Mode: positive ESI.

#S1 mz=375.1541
Major (> 20 %) | 149.059 [C9H9O2+] 150.051
Moderate (5–20 %) | 105.030 [C2H5N2O3+] 149.039 195.130 267.032 273.057 295.073 [C16H11N2O4+ (C3H12O2 lost)] 313.193 316.176 317.138 [C18H21O5+ (CH2N2O lost)] 358.286
Minor (≤ 5 %) | 151.046 152.137 351.416
-> Tentative composition C19H23N2O6+. Observed at 4.6 min.

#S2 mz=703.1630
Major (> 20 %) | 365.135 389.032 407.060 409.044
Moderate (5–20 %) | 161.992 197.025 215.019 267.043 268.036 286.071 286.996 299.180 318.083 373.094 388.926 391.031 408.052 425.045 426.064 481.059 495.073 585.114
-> Tentative formulas, best first: C28H35N2O17S+ (score 0.16, explains 100%). Observed at 4.9 min.

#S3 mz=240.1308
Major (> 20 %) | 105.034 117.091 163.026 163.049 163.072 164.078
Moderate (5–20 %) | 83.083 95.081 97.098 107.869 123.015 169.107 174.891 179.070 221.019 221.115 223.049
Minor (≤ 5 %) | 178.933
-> Ion formula C13H19O4+; adduct and structure open. What was isolated is the M+1 isotope of that ion. Observed at 3.6 min.

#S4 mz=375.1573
Major (> 20 %) | 149.060 [C9H9O2+]
Moderate (5–20 %) | 149.014 150.064 233.061 [C16H9O2+] 265.023 288.837 357.060 357.197 373.336
Minor (≤ 5 %) | 169.999 344.072
-> Tentative composition C24H23O4+. Observed at 4.0 min.
Ranked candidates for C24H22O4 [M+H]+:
COc1ccc(C(=O)c2cccc(C(=O)c3ccc(OC)c(C)c3)c2)cc1C: 0.46
something else: 0.54

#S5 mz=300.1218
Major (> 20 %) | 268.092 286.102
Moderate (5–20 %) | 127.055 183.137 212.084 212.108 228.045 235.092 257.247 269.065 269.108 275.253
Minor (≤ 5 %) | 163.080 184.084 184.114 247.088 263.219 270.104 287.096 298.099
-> Ion formula C17H18NO4+; adduct and structure open. This scan alone may not settle the call. Much of the strong signal is not assigned to this ion. Observed at 4.7 min.

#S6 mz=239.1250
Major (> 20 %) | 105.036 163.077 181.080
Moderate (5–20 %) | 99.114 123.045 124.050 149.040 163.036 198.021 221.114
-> Ion formula C13H19O4+; adduct and structure open. This scan alone may not settle the call. Much of the strong signal is not assigned to this ion. Observed at 6.3 min.

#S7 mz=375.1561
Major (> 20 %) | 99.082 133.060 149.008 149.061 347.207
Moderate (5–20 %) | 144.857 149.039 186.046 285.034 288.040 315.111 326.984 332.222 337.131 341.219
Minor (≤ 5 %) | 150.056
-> Tentative formulas, best first: C19H23N2O6+ (score 0.10, explains 63%). Observed at 3.0 min.

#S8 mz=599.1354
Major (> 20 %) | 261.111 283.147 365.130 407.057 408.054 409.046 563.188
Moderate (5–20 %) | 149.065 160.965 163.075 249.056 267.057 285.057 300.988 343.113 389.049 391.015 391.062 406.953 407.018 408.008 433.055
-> Tentative formulas, best first: C22H32O17P+ (score 0.14, explains 90%). Observed at 3.8 min.

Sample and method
Mass spectrometer: maXis
Method: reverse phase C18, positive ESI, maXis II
Run type: pooled QC
Dataset: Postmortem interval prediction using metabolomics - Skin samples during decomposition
